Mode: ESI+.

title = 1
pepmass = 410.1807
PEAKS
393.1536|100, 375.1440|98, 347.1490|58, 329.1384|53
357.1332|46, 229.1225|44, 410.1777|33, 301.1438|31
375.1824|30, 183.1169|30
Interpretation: Likely formula C20H24O8 ([M+NH4]+, ion C20H28NO8+). RT = 5.1 min.
Peak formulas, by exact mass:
- 410.1777 = C20H28NO8+ (precursor)
- 375.1440 = C20H23O7+ (H2O + NH3 lost)
- 357.1332 = C20H21O6+ (2 H2O + NH3 lost)
- 347.1490 = C19H23O6+ (CH5NO2 lost)
- 329.1384 = C19H21O5+ (CH7NO3 lost)
- 301.1438 = C18H21O4+
- 229.1225 = C15H17O2+
- 183.1169 = C14H15+

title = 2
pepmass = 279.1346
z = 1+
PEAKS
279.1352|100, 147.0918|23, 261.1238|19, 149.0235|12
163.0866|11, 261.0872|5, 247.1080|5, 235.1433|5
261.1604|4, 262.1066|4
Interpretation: Likely formula C14H18N2O4 ([M+H]+, ion C14H19N2O4+). RT = 0.7 min.
Peak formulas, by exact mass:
- 279.1352 = C14H19N2O4+ (precursor)
- 261.1238 = C14H17N2O3+ (H2O lost)
- 247.1080 = C13H15N2O3+ (CH4O lost)
- 163.0866 = C9H11N2O+
- 149.0235 = C8H5O3+
- 147.0918 = C9H11N2+

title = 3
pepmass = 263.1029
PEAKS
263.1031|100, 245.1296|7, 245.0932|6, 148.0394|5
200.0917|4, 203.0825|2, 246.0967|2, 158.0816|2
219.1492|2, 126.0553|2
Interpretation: Ion formula probably C13H15N2O4+. RT = 1.5 min.
Peak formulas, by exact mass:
- 263.1031 = C13H15N2O4+ (precursor)
- 245.0932 = C13H13N2O3+ (H2O lost)
- 203.0825 = C11H11N2O2+ (C2H4O2 lost)
- 158.0816 = C7H12NO3+
- 148.0394 = C8H6NO2+
- 126.0553 = C6H8NO2+

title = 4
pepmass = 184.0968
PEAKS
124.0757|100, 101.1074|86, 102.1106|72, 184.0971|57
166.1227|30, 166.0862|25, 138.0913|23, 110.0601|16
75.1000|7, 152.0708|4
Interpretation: Ion formula C9H14NO3+; adduct and structure open. RT = 3.9 min

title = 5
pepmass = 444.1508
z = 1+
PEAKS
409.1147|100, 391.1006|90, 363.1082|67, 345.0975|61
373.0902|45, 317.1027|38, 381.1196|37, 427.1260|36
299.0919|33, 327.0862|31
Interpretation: Likely formula C19H22O11 ([M+NH4]+, ion C19H26NO11+). RT = 0.7 min.
Peak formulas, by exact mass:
- 363.1082 = C18H19O8+ (CH7NO3 lost)
- 345.0975 = C18H17O7+ (CH9NO4 lost)
- 327.0862 = C18H15O6+
- 317.1027 = C17H17O6+
- 299.0919 = C17H15O5+

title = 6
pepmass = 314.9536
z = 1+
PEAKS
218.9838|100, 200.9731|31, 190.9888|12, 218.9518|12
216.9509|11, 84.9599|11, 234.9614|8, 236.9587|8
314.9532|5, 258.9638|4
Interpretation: Reads as inorganic or metal-containing ion. RT = 0.6 min

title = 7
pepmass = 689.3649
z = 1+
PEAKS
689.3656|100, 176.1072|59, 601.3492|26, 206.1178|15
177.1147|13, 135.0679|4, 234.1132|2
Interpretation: Ranked ion formulas (unconfirmed): C36H53N2O11+, score 0.28. RT = 6.0 min

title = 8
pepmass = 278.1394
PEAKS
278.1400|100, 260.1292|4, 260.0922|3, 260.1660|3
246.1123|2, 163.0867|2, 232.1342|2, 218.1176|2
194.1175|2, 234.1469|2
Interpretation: Likely formula C15H19NO4 ([M+H]+, ion C15H20NO4+). RT = 0.7 min.
Peak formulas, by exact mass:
- 278.1400 = C15H20NO4+ (precursor)
- 260.1292 = C15H18NO3+ (H2O lost)
- 246.1123 = C14H16NO3+ (CH4O lost)
- 232.1342 = C14H18NO2+ (CH2O2 lost)
- 218.1176 = C13H16NO2+ (C2H4O2 lost)
- 194.1175 = C11H16NO2+ (C4H4O2 lost)

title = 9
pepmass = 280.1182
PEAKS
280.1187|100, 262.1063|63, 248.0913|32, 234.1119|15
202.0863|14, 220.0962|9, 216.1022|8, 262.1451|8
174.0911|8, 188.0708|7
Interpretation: Ion formula C14H18NO5+; adduct and structure open. RT = 2.5 min.
Peak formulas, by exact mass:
- 280.1187 = C14H18NO5+ (precursor)
- 248.0913 = C13H14NO4+ (CH4O lost)
- 234.1119 = C13H16NO3+ (CH2O2 lost)
- 220.0962 = C12H14NO3+ (C2H4O2 lost)
- 216.1022 = C13H14NO2+ (CH2O2 + H2O lost)
- 202.0863 = C12H12NO2+ (C2H6O3 lost)
- 188.0708 = C11H10NO2+ (C3H8O3 lost)
- 174.0911 = C11H12NO+

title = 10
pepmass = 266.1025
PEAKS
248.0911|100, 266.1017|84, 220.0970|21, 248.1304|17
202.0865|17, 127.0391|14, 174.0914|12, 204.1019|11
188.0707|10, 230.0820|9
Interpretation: Likely formula C13H15NO5 ([M+H]+, ion C13H16NO5+). RT = 1.7 min.
Peak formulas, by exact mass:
- 266.1017 = C13H16NO5+ (precursor)
- 248.0911 = C13H14NO4+ (H2O lost)
- 230.0820 = C13H12NO3+ (2 H2O lost)
- 220.0970 = C12H14NO3+ (CH2O2 lost)
- 204.1019 = C12H14NO2+ (CH2O3 lost)
- 202.0865 = C12H12NO2+ (CH2O2 + H2O lost)
- 188.0707 = C11H10NO2+ (C2H6O3 lost)
- 174.0914 = C11H12NO+ (C2H4O4 lost)
- 127.0391 = C6H7O3+

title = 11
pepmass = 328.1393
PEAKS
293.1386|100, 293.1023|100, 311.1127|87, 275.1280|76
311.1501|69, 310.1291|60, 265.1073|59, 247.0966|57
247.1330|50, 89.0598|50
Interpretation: Ion formula C15H22NO7+; adduct and structure open. RT = 3.8 min.
Peak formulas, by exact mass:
- 311.1127 = C15H19O7+ (NH3 lost)
- 310.1291 = C15H20NO6+ (H2O lost)
- 293.1023 = C15H17O6+ (H2O + NH3 lost)
- 265.1073 = C14H17O5+ (CH5NO2 lost)
- 247.0966 = C14H15O4+ (CH7NO3 lost)
- 89.0598 = C4H9O2+

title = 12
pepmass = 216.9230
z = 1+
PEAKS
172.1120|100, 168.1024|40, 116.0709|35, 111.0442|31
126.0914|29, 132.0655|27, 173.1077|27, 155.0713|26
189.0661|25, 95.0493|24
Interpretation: Reads as inorganic or metal-containing ion. This scan alone may not settle the call. RT = 0.7 min

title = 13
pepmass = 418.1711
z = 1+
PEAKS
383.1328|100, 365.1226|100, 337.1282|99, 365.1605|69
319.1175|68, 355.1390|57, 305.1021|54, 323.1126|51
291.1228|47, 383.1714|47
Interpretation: Likely formula C18H24O10 ([M+NH4]+, ion C18H28NO10+). RT = 4.6 min.
Peak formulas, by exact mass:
- 365.1226 = C18H21O8+ (2 H2O + NH3 lost)
- 355.1390 = C17H23O8+ (CH5NO2 lost)
- 337.1282 = C17H21O7+ (CH7NO3 lost)
- 323.1126 = C16H19O7+ (C2H9NO3 lost)
- 319.1175 = C17H19O6+ (CH9NO4 lost)
- 305.1021 = C16H17O6+
- 291.1228 = C16H19O5+

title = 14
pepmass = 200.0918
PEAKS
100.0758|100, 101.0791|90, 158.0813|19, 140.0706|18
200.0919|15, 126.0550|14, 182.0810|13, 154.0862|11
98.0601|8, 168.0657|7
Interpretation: Likely formula C9H15NO5 ([M+H-H2O]+, ion C9H14NO4+). This scan alone may not settle the call. RT = 1.6 min.
Peak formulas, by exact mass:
- 200.0919 = C9H14NO4+ (precursor)
- 182.0810 = C9H12NO3+ (H2O lost)
- 168.0657 = C8H10NO3+ (CH4O lost)
- 158.0813 = C7H12NO3+ (C2H2O lost)
- 154.0862 = C8H12NO2+ (CH2O2 lost)
- 140.0706 = C7H10NO2+ (C2H4O2 lost)
- 126.0550 = C6H8NO2+ (C3H6O2 lost)
- 100.0758 = C5H10NO+
- 98.0601 = C5H8NO+
Possible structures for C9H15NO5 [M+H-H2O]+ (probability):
- COC1C2COC(O2)C(NC(C)=O)C1O 0.12
- not listed 0.88

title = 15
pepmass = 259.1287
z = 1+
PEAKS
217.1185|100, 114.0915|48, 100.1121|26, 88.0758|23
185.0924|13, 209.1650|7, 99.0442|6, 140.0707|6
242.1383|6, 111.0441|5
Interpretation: Likely formula C11H18N2O5 ([M+H]+, ion C11H19N2O5+). RT = 2.8 min.
Peak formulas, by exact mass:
- 217.1185 = C9H17N2O4+ (C2H2O lost)
- 185.0924 = C8H13N2O3+ (C3H6O2 lost)
- 140.0707 = C7H10NO2+
- 114.0915 = C6H12NO+
- 111.0441 = C6H7O2+
- 100.1121 = C6H14N+
- 99.0442 = C5H7O2+
- 88.0758 = C4H10NO+

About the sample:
Source given for the study: Ocean Environmental Samples
MS platform: Q Exactive
Study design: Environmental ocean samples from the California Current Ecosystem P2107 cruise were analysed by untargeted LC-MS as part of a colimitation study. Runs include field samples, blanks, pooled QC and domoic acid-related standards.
Method: Q Exactive
Data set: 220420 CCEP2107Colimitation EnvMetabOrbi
